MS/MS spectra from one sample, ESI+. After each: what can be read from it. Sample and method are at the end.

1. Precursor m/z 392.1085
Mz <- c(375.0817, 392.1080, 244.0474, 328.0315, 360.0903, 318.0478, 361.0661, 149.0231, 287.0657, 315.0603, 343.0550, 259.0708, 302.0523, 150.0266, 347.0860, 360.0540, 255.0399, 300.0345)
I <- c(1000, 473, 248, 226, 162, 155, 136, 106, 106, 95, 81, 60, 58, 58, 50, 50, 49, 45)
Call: Formula candidates: C17H18N3O8+ 0.86. Top candidate: [M+H]+ of C17H17N3O8. Losses from the precursor: NH3 to 375.0817, CH5N to 361.0661. RT = 274 s

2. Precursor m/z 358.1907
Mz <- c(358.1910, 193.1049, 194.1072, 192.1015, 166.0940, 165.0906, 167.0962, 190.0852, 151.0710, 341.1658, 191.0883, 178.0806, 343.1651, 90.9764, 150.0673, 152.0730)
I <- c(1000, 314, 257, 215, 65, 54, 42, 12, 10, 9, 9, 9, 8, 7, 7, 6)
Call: Unassigned. RT = 238 s

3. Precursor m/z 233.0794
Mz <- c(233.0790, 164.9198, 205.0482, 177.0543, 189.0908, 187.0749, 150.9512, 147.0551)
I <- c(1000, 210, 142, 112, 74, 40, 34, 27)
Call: Losses from the precursor: C2H4 to 205.0482, CH2O2 to 187.0749. RT = 227 s

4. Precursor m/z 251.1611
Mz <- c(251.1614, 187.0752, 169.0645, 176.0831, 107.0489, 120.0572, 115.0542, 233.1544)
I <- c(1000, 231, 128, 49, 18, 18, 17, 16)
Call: Unknown. RT = 237 s

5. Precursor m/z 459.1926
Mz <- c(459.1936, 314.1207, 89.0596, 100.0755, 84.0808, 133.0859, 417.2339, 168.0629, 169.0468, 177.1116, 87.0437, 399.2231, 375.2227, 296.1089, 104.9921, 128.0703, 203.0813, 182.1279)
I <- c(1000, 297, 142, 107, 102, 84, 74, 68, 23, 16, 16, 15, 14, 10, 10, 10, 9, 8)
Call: Unassigned. RT = 186 s

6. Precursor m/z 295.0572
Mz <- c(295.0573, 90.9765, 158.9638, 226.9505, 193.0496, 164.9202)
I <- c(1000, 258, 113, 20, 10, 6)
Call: Ion formula probably C15H12NaO5+. RT = 236 s

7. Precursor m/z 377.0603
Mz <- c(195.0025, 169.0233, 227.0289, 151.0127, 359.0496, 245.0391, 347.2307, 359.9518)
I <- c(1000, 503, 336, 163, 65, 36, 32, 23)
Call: No annotation. RT = 300 s

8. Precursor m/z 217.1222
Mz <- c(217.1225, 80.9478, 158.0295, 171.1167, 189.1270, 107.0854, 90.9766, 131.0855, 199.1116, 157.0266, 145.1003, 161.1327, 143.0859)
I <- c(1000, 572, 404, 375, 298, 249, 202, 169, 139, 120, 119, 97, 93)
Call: Assigned ions: 189.1270 C13H17O+, 171.1167 C13H15+, 131.0855 C10H11+, 107.0854 C8H11+. Composition C14H17O2+; not identified further. RT = 270 s.
Structure candidates, most likely first: CC1=CC2(C)CC3C=CCC13C(=O)C21CO1 as [M+H]+, p=8%; Dehydrooreadone, CC1(C)C=CC(=O)C2C3C(=CCC21)COC3O as [M+H-H2O]+, p=4%; other, p=88%

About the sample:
Instrument: Q Exactive
Material: NIH natural product standard mixture
Treatment: post-column sodium acetate
Study: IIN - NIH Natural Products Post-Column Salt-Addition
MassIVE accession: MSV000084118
